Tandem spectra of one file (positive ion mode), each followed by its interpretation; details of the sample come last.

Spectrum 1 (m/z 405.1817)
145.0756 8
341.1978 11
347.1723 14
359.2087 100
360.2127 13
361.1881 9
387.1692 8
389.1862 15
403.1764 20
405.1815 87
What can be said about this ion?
Ion formula probably C24H25N2O4+. A better scan would help confirm this. Some main peaks are unassigned, so the spectrum may be mixed. It comes off at 96 s.

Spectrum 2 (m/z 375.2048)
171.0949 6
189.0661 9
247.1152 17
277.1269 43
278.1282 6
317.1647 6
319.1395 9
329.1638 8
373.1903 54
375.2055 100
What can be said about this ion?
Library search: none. Formula: undetermined. It comes off at 98 s.

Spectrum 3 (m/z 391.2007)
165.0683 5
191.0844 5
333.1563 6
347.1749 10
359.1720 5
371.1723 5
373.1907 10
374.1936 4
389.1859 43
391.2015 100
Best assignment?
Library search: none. Formula: undetermined. It comes off at 99 s.

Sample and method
Species: Sarcophyton glaucum
Acquired on: maXis
Preparation in this study: Dried coral extracted with dichloromethane-methanol (1:1); reverse-phase C18 LC, ESI positive mode on a Bruker maXis QTOF.
Run details: extract: dichloromethane-methanol (1:1); material: soft coral, dried; setting: marine, 5-30 m depth; method: C18 reverse phase, ESI positive, maXis
Dataset: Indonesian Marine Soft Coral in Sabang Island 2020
Keywords: Diterpenoid, Cembrane, Sabang Island
